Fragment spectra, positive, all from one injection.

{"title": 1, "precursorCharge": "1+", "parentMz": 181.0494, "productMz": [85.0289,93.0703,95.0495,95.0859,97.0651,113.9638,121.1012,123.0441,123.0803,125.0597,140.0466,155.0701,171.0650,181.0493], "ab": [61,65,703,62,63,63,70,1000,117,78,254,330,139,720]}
Likely Syringic acid, COc1cc(C(=O)O)cc(OC)c1O or a close isomer (C9H10O5, [M+H-H2O]+). Retention time: 137 s.
Assigned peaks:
- m/z 181.0493 precursor
- m/z 140.0466 C7H8O3+•
- m/z 125.0597 C7H9O2+
- m/z 123.0441 C7H7O2+
- m/z 97.0651 C6H9O+
- m/z 95.0495 C6H7O+
- m/z 93.0703 C7H9+
- m/z 85.0289 C4H5O2+
Chance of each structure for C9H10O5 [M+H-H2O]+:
- Syringic acid, COc1cc(C(=O)O)cc(OC)c1O (0.35)
- not listed (0.65)

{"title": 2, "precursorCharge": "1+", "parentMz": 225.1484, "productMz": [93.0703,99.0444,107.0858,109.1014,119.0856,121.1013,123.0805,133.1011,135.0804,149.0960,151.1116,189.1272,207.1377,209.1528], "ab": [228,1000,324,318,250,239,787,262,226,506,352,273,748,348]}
C13H21O3+; most likely C13H20O3 as [M+H]+. No structure assigned. Retention time: 138 s.
Assigned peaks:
- m/z 207.1377 C13H19O2+
- m/z 189.1272 C13H17O+
- m/z 151.1116 C10H15O+
- m/z 149.0960 C10H13O+
- m/z 135.0804 C9H11O+
- m/z 133.1011 C10H13+
- m/z 121.1013 C9H13+
- m/z 119.0856 C9H11+
- m/z 109.1014 C8H13+
- m/z 107.0858 C8H11+
- m/z 99.0444 C5H7O2+
- m/z 93.0703 C7H9+

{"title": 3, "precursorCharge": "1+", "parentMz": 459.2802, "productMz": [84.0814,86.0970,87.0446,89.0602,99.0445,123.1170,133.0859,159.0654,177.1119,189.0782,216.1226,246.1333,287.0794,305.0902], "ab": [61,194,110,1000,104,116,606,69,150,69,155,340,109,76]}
By mass alone: 123.1170 C9H15+, 99.0445 C5H7O2+, 89.0602 C4H9O2+, 87.0446 C4H7O2+, 86.0970 C5H12N+, 84.0814 C5H10N+. Possible markers: 89.0602 (polyethylene glycol unit), 86.0970 (leucine or isoleucine immonium). No confident formula. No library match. Retention time: 139 s.

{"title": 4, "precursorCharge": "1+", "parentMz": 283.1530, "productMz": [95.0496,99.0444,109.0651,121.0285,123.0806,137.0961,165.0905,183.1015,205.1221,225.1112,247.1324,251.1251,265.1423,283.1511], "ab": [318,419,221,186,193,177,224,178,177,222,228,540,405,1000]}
Tentative composition C13H24NaO5+. This scan alone may not settle the call. Retention time: 142 s.
Assigned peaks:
- m/z 283.1511 precursor
- m/z 265.1423 C13H22NaO4+
- m/z 251.1251 C12H20NaO4+
- m/z 205.1221 C13H17O2+
- m/z 183.1015 C10H15O3+
- m/z 165.0905 C10H13O2+
- m/z 137.0961 C9H13O+
- m/z 121.0285 C7H5O2+
- m/z 109.0651 C7H9O+
- m/z 99.0444 C5H7O2+
- m/z 95.0496 C6H7O+

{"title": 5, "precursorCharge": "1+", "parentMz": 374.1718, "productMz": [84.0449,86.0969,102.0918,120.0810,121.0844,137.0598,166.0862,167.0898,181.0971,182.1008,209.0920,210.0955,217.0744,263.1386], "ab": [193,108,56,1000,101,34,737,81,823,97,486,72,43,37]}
C19H24N3O5+; most likely C19H23N3O5 as [M+H]+. No structure assigned. Retention time: 143 s.
Assigned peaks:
- m/z 209.0920 C10H13N2O3+
- m/z 181.0971 C9H13N2O2+
- m/z 166.0862 C9H12NO2+
- m/z 120.0810 C8H10N+
- m/z 102.0918 C5H12NO+
- m/z 86.0969 C5H12N+
- m/z 84.0449 C4H6NO+
Chance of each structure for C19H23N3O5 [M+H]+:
- O=C1CCC(C(=O)N2CCCC2C(=O)NC(Cc2ccccc2)C(=O)O)N1 (in silico) (0.12)
- O=C1CCC(C(=O)NC(Cc2ccccc2)C(=O)N2CCCC2C(=O)O)N1 (0.05)
- not listed (0.83)

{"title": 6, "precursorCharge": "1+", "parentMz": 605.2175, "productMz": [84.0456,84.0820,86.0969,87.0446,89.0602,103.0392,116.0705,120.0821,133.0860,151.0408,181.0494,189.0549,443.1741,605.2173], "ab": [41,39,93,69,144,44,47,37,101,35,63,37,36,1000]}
By mass alone: 133.0860 C6H13O3+, 116.0705 C5H10NO2+, 103.0392 C4H7O3+, 89.0602 C4H9O2+, 87.0446 C4H7O2+, 86.0969 C5H12N+. Possible markers: 133.0860 (polyethylene glycol unit), 89.0602 (polyethylene glycol unit), 86.0969 (leucine or isoleucine immonium). No confident formula. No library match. Retention time: 145 s.

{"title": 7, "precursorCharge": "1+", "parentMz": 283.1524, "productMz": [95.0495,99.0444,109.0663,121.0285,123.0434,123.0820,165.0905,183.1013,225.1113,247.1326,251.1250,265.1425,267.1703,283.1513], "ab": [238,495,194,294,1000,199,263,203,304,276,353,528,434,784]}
Neutral losses: H2O to 265.1425. By mass alone: 99.0444 C5H7O2+. No confident formula. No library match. Retention time: 148 s.

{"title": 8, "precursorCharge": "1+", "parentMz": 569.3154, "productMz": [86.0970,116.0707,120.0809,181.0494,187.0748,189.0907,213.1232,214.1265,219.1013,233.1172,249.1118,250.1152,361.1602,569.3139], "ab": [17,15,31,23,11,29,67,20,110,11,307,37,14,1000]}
By mass alone: 120.0809 C8H10N+, 86.0970 C5H12N+. No confident formula. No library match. Retention time: 149 s.

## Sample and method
Source given for the study: environmental samples
MS platform: Q-Exactive
Preparation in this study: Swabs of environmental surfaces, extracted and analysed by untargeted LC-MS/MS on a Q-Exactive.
Material: environmental swab
Setting: human habitat
Project: MS Human Habitat Group 2
